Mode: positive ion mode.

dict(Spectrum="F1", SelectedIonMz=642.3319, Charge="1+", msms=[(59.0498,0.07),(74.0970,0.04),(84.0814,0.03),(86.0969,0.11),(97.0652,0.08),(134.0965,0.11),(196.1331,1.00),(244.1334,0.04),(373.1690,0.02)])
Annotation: Fragments with one fitting formula: 134.0965 C9H12N+, 97.0652 C6H9O+, 86.0969 C5H12N+. Ranked ion formulas (unconfirmed): C41H44N3O4+ (score 0.35, explains 86%). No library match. Eluted at 697 s.

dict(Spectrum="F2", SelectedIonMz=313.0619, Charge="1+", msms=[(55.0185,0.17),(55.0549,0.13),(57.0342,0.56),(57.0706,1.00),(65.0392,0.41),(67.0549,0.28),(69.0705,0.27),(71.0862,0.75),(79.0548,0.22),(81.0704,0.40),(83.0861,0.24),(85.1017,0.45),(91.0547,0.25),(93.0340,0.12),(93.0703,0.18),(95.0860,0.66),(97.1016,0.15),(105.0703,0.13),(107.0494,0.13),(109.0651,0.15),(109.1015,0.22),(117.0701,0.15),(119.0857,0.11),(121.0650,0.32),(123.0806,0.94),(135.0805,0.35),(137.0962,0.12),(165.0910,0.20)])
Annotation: Fragments with one fitting formula: 121.0650 C8H9O+, 117.0701 C9H9+, 109.1015 C8H13+, 109.0651 C7H9O+, 107.0494 C7H7O+, 105.0703 C8H9+, 97.1016 C7H13+, 95.0860 C7H11+, 93.0703 C7H9+, 93.0340 C6H5O+, 91.0547 C7H7+, 85.1017 C6H13+, 83.0861 C6H11+, 81.0704 C6H9+, 79.0548 C6H7+, 71.0862 C5H11+, 69.0705 C5H9+, 67.0549 C5H7+. No confident formula. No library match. Eluted at 699 s.

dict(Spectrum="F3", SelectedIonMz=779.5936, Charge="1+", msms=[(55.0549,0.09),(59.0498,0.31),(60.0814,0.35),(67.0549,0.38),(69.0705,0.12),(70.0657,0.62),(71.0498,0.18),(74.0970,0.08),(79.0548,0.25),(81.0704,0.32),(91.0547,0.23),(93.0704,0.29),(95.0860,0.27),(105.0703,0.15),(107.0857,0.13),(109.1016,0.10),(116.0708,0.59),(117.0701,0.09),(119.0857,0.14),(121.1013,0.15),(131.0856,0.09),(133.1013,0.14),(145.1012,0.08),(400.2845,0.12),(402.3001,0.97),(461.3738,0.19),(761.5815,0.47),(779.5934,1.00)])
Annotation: Fragments with one fitting formula: 145.1012 C11H13+, 133.1013 C10H13+, 131.0856 C10H11+, 121.1013 C9H13+, 119.0857 C9H11+, 117.0701 C9H9+, 116.0708 C5H10NO2+, 109.1016 C8H13+, 107.0857 C8H11+, 105.0703 C8H9+, 95.0860 C7H11+, 93.0704 C7H9+, 91.0547 C7H7+, 81.0704 C6H9+, 79.0548 C6H7+, 74.0970 C4H12N+, 71.0498 C4H7O+, 70.0657 C4H8N+, 69.0705 C5H9+, 67.0549 C5H7+. No confident formula. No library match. Eluted at 699 s.

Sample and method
Organism or sample type: Rivularia sp.
Mass spectrometer: Q Exactive HF
Study design: Method validation of native metabolomics, where chymotrypsin is infused post-column to detect protein-small molecule binding. Runs include a cyanobacterial crude extract, blanks, QC and standards or purified compounds tested for binding.
Material: cyanobacterial biofilm crude extract
Project: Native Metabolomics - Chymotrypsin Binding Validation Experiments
Tags: Native Metabolomics, Protease Binder, Protein-Metabolite Interaction
